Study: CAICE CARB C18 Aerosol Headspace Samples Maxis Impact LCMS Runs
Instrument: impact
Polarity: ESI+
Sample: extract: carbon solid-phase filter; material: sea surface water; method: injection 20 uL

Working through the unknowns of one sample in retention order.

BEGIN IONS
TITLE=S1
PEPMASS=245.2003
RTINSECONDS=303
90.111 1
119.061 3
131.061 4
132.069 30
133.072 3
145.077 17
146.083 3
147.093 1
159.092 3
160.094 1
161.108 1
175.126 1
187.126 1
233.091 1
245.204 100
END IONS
[M+H]+ of C16H24N2; best candidate, uncertain: 2-nonyl-1H-benzimidazole, CCCCCCCCCc1nc2ccccc2[nH]1. Class: Benzimidazoles. (p = 0.68).
Ranked candidates for C16H24N2 [M+H]+: 2-nonyl-1H-benzimidazole, CCCCCCCCCc1nc2ccccc2[nH]1 (68%); something else (32%)
Peak assignments: 245.204 = C16H25N2+ precursor; 159.092 = C10H11N2+ (C6H14 lost); 145.077 = C9H9N2+; 131.061 = C8H7N2+; 119.061 = C7H7N2+

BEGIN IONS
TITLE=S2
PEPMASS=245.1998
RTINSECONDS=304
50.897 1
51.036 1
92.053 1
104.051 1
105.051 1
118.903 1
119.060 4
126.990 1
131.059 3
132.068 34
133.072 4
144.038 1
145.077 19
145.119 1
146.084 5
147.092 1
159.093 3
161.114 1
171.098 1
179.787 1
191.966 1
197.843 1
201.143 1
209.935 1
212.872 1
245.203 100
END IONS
[M+H]+ of C16H24N2; best candidate, uncertain: 2-nonyl-1H-benzimidazole, CCCCCCCCCc1nc2ccccc2[nH]1. Class: Benzimidazoles. (p = 0.67).
Ranked candidates for C16H24N2 [M+H]+: 2-nonyl-1H-benzimidazole, CCCCCCCCCc1nc2ccccc2[nH]1 (67%); something else (33%)
Peak assignments: 245.203 = C16H25N2+ precursor; 159.093 = C10H11N2+ (C6H14 lost); 145.077 = C9H9N2+; 131.059 = C8H7N2+; 119.060 = C7H7N2+

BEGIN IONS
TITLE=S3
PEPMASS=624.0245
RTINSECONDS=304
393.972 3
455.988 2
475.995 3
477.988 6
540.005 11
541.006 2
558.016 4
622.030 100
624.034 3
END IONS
Likely inorganic or metal-containing ion. A better scan would help confirm this. (p = 0.62)

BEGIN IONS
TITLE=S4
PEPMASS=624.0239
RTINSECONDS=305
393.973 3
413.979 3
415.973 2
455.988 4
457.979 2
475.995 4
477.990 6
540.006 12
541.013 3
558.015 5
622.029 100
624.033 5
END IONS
Likely inorganic or metal-containing ion. A better scan would help confirm this. (p = 0.61)

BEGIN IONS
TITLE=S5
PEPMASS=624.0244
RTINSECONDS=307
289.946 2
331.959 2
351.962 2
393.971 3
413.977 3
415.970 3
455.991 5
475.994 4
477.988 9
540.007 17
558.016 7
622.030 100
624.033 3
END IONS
Likely inorganic or metal-containing ion. A better scan would help confirm this. (p = 0.60)

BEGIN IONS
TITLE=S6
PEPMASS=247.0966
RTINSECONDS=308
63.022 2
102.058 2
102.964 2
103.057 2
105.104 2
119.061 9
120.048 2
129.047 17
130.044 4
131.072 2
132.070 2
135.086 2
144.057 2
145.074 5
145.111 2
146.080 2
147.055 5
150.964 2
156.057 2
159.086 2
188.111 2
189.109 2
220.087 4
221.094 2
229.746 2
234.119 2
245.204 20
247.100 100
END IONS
Ion formula probably C15H11N4+. A better scan would help confirm this.

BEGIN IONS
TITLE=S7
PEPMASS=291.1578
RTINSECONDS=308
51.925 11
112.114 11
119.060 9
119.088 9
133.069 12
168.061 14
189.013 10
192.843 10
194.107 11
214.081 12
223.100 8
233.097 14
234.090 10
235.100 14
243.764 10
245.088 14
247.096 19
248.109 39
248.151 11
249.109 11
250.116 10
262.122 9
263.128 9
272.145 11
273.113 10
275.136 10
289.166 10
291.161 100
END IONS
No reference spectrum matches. No formula scored well. Losses from the precursor: C2H4 to 263.128, HNCO to 248.151.

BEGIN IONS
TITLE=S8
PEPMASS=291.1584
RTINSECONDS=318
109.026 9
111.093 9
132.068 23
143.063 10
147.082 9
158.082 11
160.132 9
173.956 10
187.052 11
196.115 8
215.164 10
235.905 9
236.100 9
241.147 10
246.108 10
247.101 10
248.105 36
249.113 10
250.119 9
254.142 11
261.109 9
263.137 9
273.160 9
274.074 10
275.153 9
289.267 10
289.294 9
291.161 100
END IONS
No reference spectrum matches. No formula scored well. Losses from the precursor: C3H6 to 249.113. Low-mass fragments fit 111.093 C6H11N2+.

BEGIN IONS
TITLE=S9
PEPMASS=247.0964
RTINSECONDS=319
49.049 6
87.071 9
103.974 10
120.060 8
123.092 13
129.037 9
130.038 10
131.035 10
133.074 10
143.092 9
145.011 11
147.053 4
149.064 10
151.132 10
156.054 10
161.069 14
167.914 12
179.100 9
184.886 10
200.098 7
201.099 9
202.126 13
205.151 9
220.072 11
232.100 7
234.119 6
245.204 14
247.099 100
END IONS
Ion formula probably C15H11N4+. A better scan would help confirm this.

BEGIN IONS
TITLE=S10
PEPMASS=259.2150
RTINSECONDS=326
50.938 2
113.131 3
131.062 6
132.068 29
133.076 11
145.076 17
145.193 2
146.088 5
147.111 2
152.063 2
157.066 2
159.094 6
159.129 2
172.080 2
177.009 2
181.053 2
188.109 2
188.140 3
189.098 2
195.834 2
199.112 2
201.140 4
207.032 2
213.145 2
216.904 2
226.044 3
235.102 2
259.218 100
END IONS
Ion formula probably C17H27N2+. (p = 0.54).
Ranked candidates for C17H26N2 [M+H]+: 2-decyl-1H-benzimidazole, CCCCCCCCCCc1nc2ccccc2[nH]1 (30%); something else (70%)
Peak assignments: 259.218 = C17H27N2+ precursor; 201.140 = C13H17N2+ (C4H10 lost); 145.076 = C9H9N2+; 133.076 = C8H9N2+; 131.062 = C8H7N2+; 113.131 = C8H17+

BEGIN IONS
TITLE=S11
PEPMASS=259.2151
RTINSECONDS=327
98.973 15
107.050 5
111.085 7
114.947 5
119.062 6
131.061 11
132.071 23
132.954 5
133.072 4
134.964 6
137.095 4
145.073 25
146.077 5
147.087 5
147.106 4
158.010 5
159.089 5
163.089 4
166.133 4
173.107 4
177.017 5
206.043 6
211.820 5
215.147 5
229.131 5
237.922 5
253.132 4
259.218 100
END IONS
Ion formula probably C17H27N2+. A better scan would help confirm this.

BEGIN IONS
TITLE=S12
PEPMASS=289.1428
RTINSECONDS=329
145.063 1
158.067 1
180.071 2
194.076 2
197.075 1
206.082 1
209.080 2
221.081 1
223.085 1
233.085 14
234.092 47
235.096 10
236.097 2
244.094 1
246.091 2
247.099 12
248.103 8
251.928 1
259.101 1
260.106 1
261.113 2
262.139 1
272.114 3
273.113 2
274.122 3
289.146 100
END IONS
C18H17N4+; most likely C18H16N4 as [M+H]+. No structure assigned. (p = 0.83).
Peak assignments: 289.146 = C18H17N4+ precursor; 273.113 = C17H13N4+ (CH4 lost); 261.113 = C16H13N4+ (C2H4 lost); 247.099 = C15H11N4+ (C3H6 lost); 233.085 = C14H9N4+ (C4H8 lost); 209.080 = C12H9N4+ (C6H8 lost)

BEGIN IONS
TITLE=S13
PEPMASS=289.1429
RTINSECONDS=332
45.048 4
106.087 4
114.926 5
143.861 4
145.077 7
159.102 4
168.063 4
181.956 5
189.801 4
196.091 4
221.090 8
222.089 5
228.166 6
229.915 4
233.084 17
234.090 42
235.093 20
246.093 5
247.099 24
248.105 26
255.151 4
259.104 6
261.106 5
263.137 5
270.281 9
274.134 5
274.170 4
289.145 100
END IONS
C18H17N4+; most likely C18H16N4 as [M+H]+. No structure assigned. A better scan would help confirm this. (p = 0.79).
Peak assignments: 289.145 = C18H17N4+ precursor; 247.099 = C15H11N4+ (C3H6 lost); 233.084 = C14H9N4+ (C4H8 lost); 145.077 = C9H9N2+

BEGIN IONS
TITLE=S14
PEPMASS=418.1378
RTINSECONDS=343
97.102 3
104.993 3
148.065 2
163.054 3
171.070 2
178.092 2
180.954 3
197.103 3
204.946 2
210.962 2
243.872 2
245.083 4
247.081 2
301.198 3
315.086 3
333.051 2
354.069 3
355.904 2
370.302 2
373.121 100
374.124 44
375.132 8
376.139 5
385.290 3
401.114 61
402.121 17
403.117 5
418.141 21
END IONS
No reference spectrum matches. Formula candidates: C23H20N3O5+, score 0.56. Under C23H20N3O5+: main product ions: 401.114 C23H17N2O5+, 375.132 C22H19N2O4+, 373.121 C22H17N2O4+, 245.083 C14H13O4+. Losses from the precursor: NH3 to 401.114, CH3NO to 373.121.

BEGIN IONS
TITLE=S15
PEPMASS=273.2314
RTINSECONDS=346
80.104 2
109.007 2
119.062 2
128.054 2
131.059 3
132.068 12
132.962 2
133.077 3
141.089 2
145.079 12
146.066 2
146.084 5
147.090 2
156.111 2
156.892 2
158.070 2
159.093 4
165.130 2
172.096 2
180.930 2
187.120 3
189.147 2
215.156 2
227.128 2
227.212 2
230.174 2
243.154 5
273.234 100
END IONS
Ion formula probably C18H29N2+. A better scan would help confirm this.

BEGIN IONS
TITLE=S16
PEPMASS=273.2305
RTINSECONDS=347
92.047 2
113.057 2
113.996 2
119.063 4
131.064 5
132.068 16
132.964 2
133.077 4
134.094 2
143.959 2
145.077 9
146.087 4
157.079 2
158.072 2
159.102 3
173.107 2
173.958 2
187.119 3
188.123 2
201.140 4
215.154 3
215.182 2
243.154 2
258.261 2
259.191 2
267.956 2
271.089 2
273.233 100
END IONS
Ion formula probably C18H29N2+. A better scan would help confirm this.

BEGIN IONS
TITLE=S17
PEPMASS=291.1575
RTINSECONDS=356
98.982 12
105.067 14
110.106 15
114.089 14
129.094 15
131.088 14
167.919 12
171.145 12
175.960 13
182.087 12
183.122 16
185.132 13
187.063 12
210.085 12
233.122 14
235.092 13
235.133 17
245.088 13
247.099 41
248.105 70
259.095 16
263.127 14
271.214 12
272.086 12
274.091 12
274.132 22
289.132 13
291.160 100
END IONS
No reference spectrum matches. No formula scored well. Losses from the precursor: NH3 to 274.132, C2H4 to 263.127.

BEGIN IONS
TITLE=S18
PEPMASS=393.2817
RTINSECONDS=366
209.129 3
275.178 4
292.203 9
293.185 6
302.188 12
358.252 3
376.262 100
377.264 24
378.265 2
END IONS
[M+NH4]+ of C21H33N3O3; best candidate, uncertain: CC(C)(C)C(=O)Nc1cc(NC(=O)C(C)(C)C)cc(NC(=O)C(C)(C)C)c1. Class: Benzene and substituted derivatives. (p = 0.67).
Ranked candidates for C21H33N3O3 [M+NH4]+: CC(C)(C)C(=O)Nc1cc(NC(=O)C(C)(C)C)cc(NC(=O)C(C)(C)C)c1 (67%); N-[3,5-bis(2-methylbutanoylamino)phenyl]-2-methylbutanamide, CCC(C)C(=O)Nc1cc(NC(=O)C(C)CC)cc(NC(=O)C(C)CC)c1 (5%); something else (28%)
Peak assignments: 376.262 = C21H34N3O3+ (NH3 lost); 293.185 = C16H25N2O3+; 292.203 = C16H26N3O2+

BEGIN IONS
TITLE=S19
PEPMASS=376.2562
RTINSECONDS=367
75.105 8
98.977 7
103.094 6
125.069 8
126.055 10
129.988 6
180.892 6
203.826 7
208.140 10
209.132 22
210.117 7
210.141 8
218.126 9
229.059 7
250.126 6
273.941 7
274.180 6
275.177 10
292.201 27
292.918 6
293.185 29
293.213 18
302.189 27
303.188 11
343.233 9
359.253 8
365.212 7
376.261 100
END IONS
Ion formula probably C21H34N3O3+. A better scan would help confirm this.
